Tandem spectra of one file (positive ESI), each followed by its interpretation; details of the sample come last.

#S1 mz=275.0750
159.0276; 100 "C5H4N4NaO+ (loss of C5H8O3)"
275.0747; 5 "C10H12N4NaO4+ (precursor)"
Interpretation: Likely formula C10H12N4O4 ([M+Na]+, ion C10H12N4NaO4+). This ion alone may not settle the call. Estimated probability 0.80. Collision energy 30.

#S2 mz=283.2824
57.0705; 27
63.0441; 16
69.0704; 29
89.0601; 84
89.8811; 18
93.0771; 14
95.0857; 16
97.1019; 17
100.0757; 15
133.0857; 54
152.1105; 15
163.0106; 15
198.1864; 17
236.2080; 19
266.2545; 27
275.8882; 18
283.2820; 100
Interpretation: Fragments with one fitting formula: 69.0704 C5H9+, 63.0441 C2H7O2+. Collision energy 30.

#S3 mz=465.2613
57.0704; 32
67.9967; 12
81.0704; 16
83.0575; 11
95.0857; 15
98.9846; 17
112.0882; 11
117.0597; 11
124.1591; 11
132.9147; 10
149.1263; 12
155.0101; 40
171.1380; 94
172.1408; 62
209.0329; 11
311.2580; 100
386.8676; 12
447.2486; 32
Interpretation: Fragments with one fitting formula: 171.1380 C10H19O2+, 95.0857 C7H11+, 81.0704 C6H9+, 57.0704 C4H9+. Collision energy 30.

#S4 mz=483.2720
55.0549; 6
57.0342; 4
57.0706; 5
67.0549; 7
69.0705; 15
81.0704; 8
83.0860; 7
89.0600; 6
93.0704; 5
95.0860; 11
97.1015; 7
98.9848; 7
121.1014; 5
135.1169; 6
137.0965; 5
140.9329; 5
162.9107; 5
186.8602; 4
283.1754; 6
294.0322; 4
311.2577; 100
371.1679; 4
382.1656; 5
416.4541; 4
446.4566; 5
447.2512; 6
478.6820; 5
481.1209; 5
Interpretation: Fragments with one fitting formula: 135.1169 C10H15+, 121.1014 C9H13+, 97.1015 C7H13+, 95.0860 C7H11+, 93.0704 C7H9+, 89.0600 C4H9O2+, 83.0860 C6H11+, 81.0704 C6H9+, 69.0705 C5H9+. Collision energy 30.

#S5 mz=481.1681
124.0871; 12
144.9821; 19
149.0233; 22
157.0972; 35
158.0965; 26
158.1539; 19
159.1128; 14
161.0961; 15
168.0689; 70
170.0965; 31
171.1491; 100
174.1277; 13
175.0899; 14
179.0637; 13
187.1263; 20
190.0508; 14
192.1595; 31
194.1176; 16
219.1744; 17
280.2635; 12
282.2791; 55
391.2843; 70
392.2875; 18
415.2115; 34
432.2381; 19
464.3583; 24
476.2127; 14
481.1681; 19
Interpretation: Fragments with one fitting formula: 174.1277 C12H16N+, 171.1491 C9H19N2O+, 170.0965 C12H12N+, 161.0961 C11H13O+, 159.1128 C7H15N2O2+, 158.1539 C9H20NO+, 158.0965 C11H12N+, 157.0972 C7H13N2O2+, 149.0233 C8H5O3+, 124.0871 C6H10N3+.

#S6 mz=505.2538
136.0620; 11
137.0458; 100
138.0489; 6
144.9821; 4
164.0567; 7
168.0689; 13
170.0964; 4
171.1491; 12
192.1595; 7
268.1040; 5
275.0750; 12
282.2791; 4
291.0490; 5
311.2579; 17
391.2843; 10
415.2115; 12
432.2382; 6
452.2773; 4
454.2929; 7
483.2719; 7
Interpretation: Fragments with one fitting formula: 171.1491 C9H19N2O+, 164.0567 C6H6N5O+, 137.0458 C5H5N4O+, 136.0620 C5H6N5+.

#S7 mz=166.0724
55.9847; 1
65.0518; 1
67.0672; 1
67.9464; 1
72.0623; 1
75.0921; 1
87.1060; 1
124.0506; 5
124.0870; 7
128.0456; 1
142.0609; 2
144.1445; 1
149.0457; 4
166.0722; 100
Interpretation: Tentative composition C6H8N5O+. This spectrum alone may not be enough to confirm it. Collision energy 30.

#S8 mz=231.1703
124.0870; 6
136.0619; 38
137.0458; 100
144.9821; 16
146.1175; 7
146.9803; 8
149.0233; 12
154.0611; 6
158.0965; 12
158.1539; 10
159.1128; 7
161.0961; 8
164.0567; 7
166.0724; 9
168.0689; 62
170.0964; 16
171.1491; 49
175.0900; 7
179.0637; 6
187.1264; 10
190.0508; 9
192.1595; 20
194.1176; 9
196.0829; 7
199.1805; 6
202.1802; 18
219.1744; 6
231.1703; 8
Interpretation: Losses from the precursor: C2H4O2 to 171.1491. Fragments with one fitting formula: 171.1491 C9H19N2O+, 159.1128 C7H15N2O2+, 158.1539 C9H20NO+, 146.1175 C7H16NO2+.
